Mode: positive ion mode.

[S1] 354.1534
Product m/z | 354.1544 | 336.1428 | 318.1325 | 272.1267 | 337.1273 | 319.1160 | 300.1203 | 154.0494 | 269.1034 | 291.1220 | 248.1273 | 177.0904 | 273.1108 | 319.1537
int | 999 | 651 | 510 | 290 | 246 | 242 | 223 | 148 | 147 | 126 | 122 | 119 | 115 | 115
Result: Low-mass fragments fit 154.0494 C7H8NO3+. RT 3.7 min.

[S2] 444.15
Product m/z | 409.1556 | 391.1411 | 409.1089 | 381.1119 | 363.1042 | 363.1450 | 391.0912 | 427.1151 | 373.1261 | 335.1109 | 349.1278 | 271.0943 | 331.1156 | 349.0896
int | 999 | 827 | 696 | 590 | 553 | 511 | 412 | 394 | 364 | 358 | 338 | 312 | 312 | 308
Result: Not annotated. RT 3.8 min.

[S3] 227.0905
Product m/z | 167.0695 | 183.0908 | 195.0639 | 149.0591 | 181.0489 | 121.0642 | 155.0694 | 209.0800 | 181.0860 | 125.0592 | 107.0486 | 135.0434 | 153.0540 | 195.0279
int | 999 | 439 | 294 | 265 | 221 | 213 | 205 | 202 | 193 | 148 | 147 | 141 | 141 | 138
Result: Low-mass fragments fit 125.0592 C7H9O2+, 121.0642 C8H9O+, 107.0486 C7H7O+. RT 3.8 min.

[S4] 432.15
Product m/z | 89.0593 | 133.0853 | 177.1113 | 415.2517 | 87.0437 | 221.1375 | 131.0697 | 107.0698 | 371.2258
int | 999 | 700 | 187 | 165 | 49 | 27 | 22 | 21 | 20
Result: Low-mass fragments fit 133.0853 C6H13O3+, 89.0593 C4H9O2+. RT 3.8 min.

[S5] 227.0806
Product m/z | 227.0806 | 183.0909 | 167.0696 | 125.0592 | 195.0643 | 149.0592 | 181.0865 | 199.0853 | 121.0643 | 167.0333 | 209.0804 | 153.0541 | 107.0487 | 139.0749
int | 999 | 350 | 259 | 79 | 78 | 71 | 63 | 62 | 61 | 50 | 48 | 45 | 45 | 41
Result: Low-mass fragments fit 121.0643 C8H9O+, 107.0487 C7H7O+. RT 3.8 min.

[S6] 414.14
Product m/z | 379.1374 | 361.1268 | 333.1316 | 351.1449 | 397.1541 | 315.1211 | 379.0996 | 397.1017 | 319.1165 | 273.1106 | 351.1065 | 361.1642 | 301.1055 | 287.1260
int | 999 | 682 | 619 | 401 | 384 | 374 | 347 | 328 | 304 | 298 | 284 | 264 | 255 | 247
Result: Likely metal adduct ion. (p = 0.65). RT 3.9 min.

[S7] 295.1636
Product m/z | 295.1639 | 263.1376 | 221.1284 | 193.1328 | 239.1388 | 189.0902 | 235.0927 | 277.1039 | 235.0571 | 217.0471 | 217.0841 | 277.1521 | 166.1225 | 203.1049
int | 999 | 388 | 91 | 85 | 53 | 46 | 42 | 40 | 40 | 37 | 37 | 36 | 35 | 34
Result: Low-mass fragments fit 166.1225 C10H16NO+. RT 3.9 min.

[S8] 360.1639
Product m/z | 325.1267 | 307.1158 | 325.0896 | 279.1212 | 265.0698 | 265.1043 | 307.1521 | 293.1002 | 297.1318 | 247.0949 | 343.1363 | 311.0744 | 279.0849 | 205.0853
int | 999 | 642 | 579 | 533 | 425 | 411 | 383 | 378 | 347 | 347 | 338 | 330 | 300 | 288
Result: Unassigned. RT 4.0 min.

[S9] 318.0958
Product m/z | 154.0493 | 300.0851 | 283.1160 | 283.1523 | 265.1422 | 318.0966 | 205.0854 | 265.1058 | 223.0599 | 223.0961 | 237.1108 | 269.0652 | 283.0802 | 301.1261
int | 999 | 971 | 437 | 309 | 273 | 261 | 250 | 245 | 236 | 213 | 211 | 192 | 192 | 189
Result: Low-mass fragments fit 154.0493 C7H8NO3+. RT 4.1 min.

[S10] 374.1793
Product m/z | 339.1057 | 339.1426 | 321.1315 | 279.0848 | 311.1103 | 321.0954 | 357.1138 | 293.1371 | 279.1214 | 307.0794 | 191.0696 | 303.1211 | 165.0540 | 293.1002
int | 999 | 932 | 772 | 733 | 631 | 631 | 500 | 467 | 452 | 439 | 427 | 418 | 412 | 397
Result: No confident match or formula. RT 4.1 min.

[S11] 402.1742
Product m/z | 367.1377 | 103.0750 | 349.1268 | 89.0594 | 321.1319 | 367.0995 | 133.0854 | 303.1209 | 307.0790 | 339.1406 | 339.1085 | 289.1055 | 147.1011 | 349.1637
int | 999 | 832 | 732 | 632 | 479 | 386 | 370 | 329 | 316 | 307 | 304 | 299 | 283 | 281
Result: Low-mass fragments fit 133.0854 C6H13O3+, 103.0750 C5H11O2+, 89.0594 C4H9O2+. RT 4.2 min.

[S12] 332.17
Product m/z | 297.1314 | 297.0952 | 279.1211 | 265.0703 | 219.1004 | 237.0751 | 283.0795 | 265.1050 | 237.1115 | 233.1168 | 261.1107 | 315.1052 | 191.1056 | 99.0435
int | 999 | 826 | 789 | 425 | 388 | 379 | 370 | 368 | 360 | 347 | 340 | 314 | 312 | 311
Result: Low-mass fragments fit 99.0435 C5H7O2+. RT 4.2 min.

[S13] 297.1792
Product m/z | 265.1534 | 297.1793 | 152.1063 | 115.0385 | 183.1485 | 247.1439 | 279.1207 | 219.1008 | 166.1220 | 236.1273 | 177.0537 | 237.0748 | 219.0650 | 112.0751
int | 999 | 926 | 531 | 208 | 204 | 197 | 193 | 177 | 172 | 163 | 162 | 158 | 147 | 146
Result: Low-mass fragments fit 166.1220 C10H16NO+, 152.1063 C9H14NO+, 115.0385 C5H7O3+. RT 4.3 min.

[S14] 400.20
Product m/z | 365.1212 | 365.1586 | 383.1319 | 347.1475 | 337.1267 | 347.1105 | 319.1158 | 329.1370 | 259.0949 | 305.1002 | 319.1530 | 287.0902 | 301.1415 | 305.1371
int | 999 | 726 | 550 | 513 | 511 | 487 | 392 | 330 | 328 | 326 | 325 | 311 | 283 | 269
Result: No annotation. RT 4.3 min.

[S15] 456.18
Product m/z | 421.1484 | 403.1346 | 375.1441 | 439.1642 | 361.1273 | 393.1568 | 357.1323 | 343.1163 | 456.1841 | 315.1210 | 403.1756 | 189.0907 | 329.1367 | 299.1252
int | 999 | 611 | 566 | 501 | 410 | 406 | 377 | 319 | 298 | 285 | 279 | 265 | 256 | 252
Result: No annotation. RT 4.5 min.

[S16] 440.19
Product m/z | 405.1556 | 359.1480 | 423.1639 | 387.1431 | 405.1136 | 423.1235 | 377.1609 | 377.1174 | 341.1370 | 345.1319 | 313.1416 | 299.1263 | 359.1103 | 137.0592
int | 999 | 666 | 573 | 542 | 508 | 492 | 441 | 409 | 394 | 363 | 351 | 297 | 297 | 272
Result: Unknown. RT 4.5 min.

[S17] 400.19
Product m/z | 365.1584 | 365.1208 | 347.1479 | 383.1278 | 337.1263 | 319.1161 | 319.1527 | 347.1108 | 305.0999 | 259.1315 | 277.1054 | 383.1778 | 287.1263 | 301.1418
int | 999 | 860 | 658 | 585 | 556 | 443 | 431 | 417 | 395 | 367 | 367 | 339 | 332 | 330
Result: Likely metal adduct ion. (p = 0.67). RT 4.6 min.

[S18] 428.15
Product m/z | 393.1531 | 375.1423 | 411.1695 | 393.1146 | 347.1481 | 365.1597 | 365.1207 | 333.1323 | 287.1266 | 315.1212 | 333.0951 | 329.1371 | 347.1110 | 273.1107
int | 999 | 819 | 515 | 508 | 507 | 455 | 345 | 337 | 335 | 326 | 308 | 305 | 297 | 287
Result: Unassigned. RT 4.7 min.

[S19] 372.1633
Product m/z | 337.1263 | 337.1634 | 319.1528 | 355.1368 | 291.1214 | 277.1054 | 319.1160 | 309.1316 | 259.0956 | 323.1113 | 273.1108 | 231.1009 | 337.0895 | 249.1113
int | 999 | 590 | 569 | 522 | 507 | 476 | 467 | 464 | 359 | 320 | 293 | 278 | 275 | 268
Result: Not annotated. RT 4.7 min.

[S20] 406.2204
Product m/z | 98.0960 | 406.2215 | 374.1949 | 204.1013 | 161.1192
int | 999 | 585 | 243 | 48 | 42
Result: Low-mass fragments fit 98.0960 C6H12N+. RT 4.9 min.

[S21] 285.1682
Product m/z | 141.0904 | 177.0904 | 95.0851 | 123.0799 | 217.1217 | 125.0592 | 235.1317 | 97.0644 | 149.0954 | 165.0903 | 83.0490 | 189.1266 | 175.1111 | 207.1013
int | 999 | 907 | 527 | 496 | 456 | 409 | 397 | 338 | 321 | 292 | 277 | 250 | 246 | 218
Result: Low-mass fragments fit 141.0904 C8H13O2+, 123.0799 C8H11O+, 95.0851 C7H11+. RT 4.9 min.

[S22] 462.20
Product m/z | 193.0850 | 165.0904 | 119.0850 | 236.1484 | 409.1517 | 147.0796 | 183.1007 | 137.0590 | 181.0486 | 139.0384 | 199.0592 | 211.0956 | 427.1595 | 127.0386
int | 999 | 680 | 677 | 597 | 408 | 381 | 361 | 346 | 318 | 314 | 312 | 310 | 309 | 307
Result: Low-mass fragments fit 139.0384 C7H7O3+, 127.0386 C6H7O3+, 119.0850 C9H11+. RT 4.9 min.

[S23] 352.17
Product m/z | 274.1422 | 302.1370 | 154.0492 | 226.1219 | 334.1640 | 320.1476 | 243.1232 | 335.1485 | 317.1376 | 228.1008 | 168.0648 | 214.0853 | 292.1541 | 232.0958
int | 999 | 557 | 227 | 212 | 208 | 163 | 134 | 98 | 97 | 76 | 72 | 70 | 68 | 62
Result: Low-mass fragments fit 168.0648 C8H10NO3+, 154.0492 C7H8NO3+. RT 5.0 min.

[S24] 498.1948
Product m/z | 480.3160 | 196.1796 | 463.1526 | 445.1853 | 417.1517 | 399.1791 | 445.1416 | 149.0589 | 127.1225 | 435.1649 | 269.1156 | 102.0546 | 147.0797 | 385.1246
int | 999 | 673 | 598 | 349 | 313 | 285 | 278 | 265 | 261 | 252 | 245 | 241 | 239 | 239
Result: Low-mass fragments fit 127.1225 C7H15N2+, 102.0546 C4H8NO2+. RT 5.0 min.

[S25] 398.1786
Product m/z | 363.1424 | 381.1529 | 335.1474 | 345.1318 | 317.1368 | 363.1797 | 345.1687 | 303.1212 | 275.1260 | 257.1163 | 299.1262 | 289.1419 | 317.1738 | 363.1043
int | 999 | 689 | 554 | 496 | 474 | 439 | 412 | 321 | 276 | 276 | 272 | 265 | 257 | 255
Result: Unknown. RT 5.1 min.

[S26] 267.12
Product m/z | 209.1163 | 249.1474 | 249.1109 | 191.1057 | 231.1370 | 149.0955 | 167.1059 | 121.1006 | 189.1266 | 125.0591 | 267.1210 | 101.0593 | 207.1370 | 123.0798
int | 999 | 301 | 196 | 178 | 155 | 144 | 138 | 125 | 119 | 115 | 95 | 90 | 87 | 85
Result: Low-mass fragments fit 125.0591 C7H9O2+, 121.1006 C9H13+, 101.0593 C5H9O2+. RT 5.2 min.

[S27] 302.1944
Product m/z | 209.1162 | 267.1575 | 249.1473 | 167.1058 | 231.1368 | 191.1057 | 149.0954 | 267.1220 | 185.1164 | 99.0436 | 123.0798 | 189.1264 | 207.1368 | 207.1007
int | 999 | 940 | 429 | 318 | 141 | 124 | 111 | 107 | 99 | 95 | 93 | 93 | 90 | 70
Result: Low-mass fragments fit 123.0798 C8H11O+, 99.0436 C5H7O2+. RT 5.3 min.

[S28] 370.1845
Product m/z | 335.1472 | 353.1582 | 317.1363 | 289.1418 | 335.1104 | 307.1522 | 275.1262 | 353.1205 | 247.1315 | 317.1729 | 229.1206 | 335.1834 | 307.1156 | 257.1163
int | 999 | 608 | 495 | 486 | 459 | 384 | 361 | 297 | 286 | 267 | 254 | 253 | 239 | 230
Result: Not annotated. RT 5.3 min.

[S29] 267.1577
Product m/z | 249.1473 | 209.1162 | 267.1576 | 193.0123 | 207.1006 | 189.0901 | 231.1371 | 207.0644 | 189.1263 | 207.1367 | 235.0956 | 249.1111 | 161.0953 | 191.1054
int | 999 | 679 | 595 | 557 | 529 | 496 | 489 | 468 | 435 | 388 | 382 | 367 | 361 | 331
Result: No annotation. RT 5.4 min.

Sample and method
Source given for the study: environmental samples
Instrument: Q Exactive
Method: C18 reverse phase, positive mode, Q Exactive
Material: soil dissolved organic matter
Setting: Amazon rain-forest soil
Extract: solid phase extraction (PPL), methanol
Dataset: Soil DOM
